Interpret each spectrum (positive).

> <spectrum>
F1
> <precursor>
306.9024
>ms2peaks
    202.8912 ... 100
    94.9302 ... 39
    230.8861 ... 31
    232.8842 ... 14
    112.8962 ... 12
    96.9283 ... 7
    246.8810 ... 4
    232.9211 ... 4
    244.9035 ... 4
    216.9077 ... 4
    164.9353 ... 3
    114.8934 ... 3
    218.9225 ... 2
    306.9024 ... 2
Likely inorganic or metal-containing ion. (p = 0.80). Collision energy 27.5.

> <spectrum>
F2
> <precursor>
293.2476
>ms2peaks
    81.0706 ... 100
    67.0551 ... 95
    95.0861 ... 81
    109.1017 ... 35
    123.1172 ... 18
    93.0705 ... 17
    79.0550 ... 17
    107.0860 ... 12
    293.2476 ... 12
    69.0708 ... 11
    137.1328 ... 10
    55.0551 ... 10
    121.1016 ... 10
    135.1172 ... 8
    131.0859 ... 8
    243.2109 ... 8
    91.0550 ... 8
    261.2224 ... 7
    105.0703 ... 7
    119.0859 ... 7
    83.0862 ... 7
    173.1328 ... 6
Assigned ions: 109.1017 C8H13+, 95.0861 C7H11+, 81.0706 C6H9+, 67.0551 C5H7+. Tentatively the lipid FA 18:3 methyl ester (C19H32O2, [M+H]+). (p = 0.59). Collision energy 27.5.

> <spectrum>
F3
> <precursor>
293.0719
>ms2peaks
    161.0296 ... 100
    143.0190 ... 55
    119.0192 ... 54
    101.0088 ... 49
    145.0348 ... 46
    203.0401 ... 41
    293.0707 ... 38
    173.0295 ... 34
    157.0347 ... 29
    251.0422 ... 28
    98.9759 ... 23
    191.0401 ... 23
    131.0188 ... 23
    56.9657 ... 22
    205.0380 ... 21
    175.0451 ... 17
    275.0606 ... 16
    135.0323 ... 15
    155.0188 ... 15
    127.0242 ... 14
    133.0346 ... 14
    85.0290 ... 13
Mass differences fit C5H8O4 to 161.0296, C6H10O5 to 131.0188. Low-mass fragments fit 85.0290 C4H5O2+. Collision energy 27.5.

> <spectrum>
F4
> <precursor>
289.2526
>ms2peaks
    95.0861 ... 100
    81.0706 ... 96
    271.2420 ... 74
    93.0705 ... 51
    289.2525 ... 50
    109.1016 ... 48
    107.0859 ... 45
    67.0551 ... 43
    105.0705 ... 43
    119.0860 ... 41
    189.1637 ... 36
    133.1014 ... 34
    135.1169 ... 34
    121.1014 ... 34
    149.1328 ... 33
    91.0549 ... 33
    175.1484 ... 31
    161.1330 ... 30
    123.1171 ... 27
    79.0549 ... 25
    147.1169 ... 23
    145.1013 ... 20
Main product ions: 271.2420 C20H31+, 95.0861 C7H11+, 81.0706 C6H9+. Ion C20H33O+, likely [M+H-H2O]+ of C20H34O2; structure open. Class: Fatty Acyls. (p = 0.83). Collision energy 27.5.

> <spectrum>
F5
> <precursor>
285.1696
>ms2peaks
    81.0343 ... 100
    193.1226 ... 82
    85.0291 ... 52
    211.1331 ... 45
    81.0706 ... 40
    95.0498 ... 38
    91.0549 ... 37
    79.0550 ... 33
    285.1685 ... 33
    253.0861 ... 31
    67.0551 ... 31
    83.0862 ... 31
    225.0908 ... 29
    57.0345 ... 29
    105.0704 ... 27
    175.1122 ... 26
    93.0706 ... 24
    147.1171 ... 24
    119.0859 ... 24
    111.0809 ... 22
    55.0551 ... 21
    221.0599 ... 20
Main product ions: 193.1226 C12H17O2+, 81.0343 C5H5O+. Ion C15H25O5+, likely [M+H]+ of C15H24O5; structure open. Class: Fatty Acyls. (p = 0.72). Collision energy 27.5.
Structure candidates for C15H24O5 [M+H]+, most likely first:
- 0.11 O=C(CCCCCCCc1ccco1)OCC(O)CO (in silico)
- 0.10 CCC=CCC1C(=O)CCC1CC(=O)OCC(O)CO
- 0.79 none of these

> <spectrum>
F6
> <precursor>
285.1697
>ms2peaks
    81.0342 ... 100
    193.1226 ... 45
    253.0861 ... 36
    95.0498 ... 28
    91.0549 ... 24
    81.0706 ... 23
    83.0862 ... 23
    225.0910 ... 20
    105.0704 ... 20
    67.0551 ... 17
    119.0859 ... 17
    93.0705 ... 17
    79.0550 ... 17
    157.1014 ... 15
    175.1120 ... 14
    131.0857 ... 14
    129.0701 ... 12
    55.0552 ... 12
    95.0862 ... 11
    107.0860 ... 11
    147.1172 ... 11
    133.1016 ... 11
Fragment formulas: 193.1226 C12H17O2+, 81.0342 C5H5O+. Ion C15H25O5+, likely [M+H]+ of C15H24O5; structure open. (p = 0.70). Collision energy 27.5.
Structure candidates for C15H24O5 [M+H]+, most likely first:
- 0.11 O=C(CCCCCCCc1ccco1)OCC(O)CO (in silico)
- 0.10 CCC=CCC1C(=O)CCC1CC(=O)OCC(O)CO
- 0.79 none of these

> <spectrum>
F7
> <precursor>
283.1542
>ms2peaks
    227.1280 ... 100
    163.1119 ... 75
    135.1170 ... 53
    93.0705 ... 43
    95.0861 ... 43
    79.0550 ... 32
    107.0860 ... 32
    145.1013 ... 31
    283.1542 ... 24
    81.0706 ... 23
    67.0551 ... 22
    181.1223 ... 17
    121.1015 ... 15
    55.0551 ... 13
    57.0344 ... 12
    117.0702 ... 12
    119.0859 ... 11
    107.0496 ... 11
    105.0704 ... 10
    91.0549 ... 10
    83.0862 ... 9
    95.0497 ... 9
Peaks explained: 227.1280 C12H19O4+, 163.1119 C11H15O+, 135.1170 C10H15+, 93.0705 C7H9+. Ion C15H23O5+, likely [M+H]+ of C15H22O5; structure open. (p = 0.81). Collision energy 27.5.

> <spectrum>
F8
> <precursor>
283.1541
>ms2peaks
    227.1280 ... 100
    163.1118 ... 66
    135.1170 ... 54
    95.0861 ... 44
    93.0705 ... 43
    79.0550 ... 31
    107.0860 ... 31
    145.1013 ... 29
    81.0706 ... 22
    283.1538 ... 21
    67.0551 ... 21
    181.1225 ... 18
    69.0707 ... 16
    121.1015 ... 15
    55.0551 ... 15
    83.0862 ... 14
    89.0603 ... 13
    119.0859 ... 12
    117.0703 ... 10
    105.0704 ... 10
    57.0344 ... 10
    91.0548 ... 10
Main product ions: 227.1280 C12H19O4+, 163.1118 C11H15O+. Ion C15H23O5+, likely [M+H]+ of C15H22O5; structure open. (p = 0.81). Collision energy 27.5.

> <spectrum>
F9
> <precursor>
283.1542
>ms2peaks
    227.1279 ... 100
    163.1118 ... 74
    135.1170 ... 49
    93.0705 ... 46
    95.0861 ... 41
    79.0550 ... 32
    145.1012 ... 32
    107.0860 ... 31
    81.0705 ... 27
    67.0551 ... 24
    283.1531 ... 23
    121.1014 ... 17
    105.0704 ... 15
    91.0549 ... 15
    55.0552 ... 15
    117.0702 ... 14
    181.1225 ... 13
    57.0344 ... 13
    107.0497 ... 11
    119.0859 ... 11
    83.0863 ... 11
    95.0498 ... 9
Peaks explained: 227.1279 C12H19O4+, 163.1118 C11H15O+, 135.1170 C10H15+, 95.0861 C7H11+, 93.0705 C7H9+, 79.0550 C6H7+. Ion C15H23O5+, likely [M+H]+ of C15H22O5; structure open. (p = 0.81). Collision energy 27.5.

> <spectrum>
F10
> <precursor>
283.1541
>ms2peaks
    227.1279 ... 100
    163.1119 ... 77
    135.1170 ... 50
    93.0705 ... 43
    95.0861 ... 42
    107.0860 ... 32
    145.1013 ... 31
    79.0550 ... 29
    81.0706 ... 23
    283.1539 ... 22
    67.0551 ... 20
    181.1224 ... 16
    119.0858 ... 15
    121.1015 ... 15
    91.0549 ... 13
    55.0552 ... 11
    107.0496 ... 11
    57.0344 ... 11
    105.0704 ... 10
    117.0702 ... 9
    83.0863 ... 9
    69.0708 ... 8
Main product ions: 227.1279 C12H19O4+, 163.1119 C11H15O+. Ion C15H23O5+, likely [M+H]+ of C15H22O5; structure open. (p = 0.81). Collision energy 27.5.

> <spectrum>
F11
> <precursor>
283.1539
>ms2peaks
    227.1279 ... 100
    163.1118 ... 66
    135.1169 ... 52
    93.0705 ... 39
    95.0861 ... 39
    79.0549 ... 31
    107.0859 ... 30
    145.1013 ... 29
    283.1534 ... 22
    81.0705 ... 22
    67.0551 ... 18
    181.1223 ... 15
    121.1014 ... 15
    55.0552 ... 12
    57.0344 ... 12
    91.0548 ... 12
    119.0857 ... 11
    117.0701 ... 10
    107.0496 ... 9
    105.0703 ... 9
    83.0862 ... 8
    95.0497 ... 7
Peaks explained: 227.1279 C12H19O4+, 163.1118 C11H15O+, 135.1169 C10H15+, 93.0705 C7H9+. Ion C15H23O5+, likely [M+H]+ of C15H22O5; structure open. (p = 0.81). Collision energy 27.5.

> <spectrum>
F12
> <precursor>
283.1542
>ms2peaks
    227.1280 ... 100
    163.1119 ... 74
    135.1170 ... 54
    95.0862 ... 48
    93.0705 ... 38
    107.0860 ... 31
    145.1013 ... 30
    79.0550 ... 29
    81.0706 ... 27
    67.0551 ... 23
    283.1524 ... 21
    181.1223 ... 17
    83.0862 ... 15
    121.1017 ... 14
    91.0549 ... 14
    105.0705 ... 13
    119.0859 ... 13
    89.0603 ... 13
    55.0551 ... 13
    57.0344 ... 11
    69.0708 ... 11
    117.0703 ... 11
Main product ions: 227.1280 C12H19O4+, 163.1119 C11H15O+, 135.1170 C10H15+, 107.0860 C8H11+, 95.0862 C7H11+, 93.0705 C7H9+. Ion C15H23O5+, likely [M+H]+ of C15H22O5; structure open. (p = 0.81). Collision energy 27.5.

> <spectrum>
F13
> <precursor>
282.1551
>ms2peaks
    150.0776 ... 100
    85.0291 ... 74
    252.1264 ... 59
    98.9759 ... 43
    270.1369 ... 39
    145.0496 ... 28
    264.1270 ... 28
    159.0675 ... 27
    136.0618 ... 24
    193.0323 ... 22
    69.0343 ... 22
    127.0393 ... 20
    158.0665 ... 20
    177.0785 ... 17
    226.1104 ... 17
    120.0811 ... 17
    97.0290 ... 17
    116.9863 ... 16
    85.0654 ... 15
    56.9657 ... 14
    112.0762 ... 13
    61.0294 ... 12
Low-mass fragments fit 150.0776 C6H8N5+, 136.0618 C5H6N5+, 85.0654 C5H9O+. Collision energy 27.5.

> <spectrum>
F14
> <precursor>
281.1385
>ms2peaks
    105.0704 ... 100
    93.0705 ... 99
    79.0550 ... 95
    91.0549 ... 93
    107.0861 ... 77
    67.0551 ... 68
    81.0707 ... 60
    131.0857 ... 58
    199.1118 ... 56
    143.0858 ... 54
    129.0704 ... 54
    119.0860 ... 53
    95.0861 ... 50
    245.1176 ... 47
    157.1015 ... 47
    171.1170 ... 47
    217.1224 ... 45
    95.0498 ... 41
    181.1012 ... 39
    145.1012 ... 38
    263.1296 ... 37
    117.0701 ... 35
Main product ions: 105.0704 C8H9+, 93.0705 C7H9+, 91.0549 C7H7+, 79.0550 C6H7+. Ion C15H21O5+, likely [M+H]+ of C15H20O5; structure open. (p = 0.88). Collision energy 27.5.

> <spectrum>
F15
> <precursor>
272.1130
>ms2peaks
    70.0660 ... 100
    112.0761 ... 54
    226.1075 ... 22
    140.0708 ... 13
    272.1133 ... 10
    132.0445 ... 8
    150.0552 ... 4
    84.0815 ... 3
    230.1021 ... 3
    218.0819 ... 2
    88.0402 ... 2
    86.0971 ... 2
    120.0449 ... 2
Peaks explained: 226.1075 C11H16NO4+, 140.0708 C7H10NO2+, 112.0761 C6H10NO+, 70.0660 C4H8N+. Ion C12H18NO6+, likely [M+H]+ of C12H17NO6; structure open. Class: Carboxylic acids and derivatives. (p = 0.90). Collision energy 27.5.

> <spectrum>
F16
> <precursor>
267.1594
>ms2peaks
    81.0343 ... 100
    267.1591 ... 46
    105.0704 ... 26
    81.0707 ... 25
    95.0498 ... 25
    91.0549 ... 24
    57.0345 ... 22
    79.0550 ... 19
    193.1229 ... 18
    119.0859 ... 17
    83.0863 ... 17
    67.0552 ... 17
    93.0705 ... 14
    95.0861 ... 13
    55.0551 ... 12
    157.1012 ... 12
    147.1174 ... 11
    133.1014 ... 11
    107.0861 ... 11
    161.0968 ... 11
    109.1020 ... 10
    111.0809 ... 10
Peaks explained: 105.0704 C8H9+, 81.0343 C5H5O+. Ion C15H23O4+, likely [M+H]+ of C15H22O4; structure open. (p = 0.74). Collision energy 27.5.
Structure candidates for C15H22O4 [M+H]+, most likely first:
- 0.14 O=C(CCCCCCCc1ccco1)OCC1CO1 (in silico)
- 0.86 none of these

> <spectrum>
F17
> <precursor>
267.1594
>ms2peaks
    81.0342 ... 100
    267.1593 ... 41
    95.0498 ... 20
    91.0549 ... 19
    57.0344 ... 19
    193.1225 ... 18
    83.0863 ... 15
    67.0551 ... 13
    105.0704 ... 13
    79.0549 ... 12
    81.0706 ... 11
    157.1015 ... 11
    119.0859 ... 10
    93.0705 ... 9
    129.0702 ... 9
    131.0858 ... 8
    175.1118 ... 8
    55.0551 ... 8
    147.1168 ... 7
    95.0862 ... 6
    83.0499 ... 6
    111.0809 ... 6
Main product ions: 95.0498 C6H7O+, 81.0342 C5H5O+. Ion C15H23O4+, likely [M+H]+ of C15H22O4; structure open. (p = 0.75). Collision energy 27.5.
Structure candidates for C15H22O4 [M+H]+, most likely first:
- 0.14 O=C(CCCCCCCc1ccco1)OCC1CO1 (in silico)
- 0.86 none of these

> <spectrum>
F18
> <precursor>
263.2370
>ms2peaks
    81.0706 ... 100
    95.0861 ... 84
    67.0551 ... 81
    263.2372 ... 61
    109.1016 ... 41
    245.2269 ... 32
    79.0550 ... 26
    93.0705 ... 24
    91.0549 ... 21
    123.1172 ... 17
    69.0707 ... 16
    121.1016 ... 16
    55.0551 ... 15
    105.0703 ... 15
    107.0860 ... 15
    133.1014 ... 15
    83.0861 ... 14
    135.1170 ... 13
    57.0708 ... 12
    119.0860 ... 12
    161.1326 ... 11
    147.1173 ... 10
Main product ions: 109.1016 C8H13+, 95.0861 C7H11+, 81.0706 C6H9+, 67.0551 C5H7+. Composition C18H31O+; not identified further. Class: Fatty Acyls. (p = 1.00). Collision energy 27.5.

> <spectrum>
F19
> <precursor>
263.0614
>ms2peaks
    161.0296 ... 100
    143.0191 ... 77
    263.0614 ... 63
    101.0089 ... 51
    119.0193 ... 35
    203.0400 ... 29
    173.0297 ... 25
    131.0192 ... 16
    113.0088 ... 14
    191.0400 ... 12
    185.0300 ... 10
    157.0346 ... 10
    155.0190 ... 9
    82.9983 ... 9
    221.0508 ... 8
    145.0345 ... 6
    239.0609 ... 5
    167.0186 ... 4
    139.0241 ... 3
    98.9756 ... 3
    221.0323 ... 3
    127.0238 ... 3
Mass differences fit C2H4O2 to 203.0400, C5H8O4 to 131.0192, C6H10O5 to 101.0089. Collision energy 27.5.

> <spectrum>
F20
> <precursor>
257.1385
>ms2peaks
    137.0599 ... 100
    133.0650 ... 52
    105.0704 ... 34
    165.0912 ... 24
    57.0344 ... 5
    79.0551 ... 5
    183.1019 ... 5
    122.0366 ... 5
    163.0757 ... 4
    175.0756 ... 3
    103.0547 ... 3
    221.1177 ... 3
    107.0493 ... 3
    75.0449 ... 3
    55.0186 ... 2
Fragments: 137.0599 C8H9O2+, 133.0650 C9H9O+, 105.0704 C8H9+. [M+H]+ of C13H20O5; best candidate, uncertain: 2-[4-(3-Hydroxypropyl)-2-methoxyphenoxy]-1,3-propanediol, COc1cc(CCCO)ccc1OC(CO)CO. Class: Phenol ethers. (p = 0.65). Collision energy 27.5.
Structure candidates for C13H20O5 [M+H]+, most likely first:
- 0.65 2-[4-(3-Hydroxypropyl)-2-methoxyphenoxy]-1,3-propanediol, COc1cc(CCCO)ccc1OC(CO)CO
- 0.35 none of these

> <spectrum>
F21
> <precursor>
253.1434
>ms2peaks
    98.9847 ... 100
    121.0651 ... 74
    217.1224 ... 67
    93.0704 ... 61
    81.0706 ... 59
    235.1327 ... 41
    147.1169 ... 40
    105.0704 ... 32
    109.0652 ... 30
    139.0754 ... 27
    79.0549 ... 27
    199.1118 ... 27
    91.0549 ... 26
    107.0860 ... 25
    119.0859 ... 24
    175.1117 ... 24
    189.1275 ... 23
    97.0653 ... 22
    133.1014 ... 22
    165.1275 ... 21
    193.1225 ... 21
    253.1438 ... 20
Main product ions: 235.1327 C14H19O3+, 217.1224 C14H17O2+, 147.1169 C11H15+, 121.0651 C8H9O+, 93.0704 C7H9+, 81.0706 C6H9+. Composition C14H21O4+; not identified further. (p = 1.00). Collision energy 27.5.

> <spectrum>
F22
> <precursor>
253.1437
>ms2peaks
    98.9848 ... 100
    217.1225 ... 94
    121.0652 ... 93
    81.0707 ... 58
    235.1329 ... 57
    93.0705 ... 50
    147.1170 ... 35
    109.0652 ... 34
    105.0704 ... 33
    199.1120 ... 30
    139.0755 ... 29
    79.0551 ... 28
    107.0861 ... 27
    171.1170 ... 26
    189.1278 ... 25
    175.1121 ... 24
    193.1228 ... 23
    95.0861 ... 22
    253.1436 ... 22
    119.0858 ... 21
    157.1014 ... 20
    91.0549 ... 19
Main product ions: 235.1329 C14H19O3+, 217.1225 C14H17O2+, 121.0652 C8H9O+, 81.0707 C6H9+. Composition C14H21O4+; not identified further. (p = 1.00). Collision energy 27.5.

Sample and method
Organism listed for the study: Helianthus annuus
MS platform: Q Exactive
Project: Reference metabolome of Helianthus annuus, several tissues, redundant spectra removed
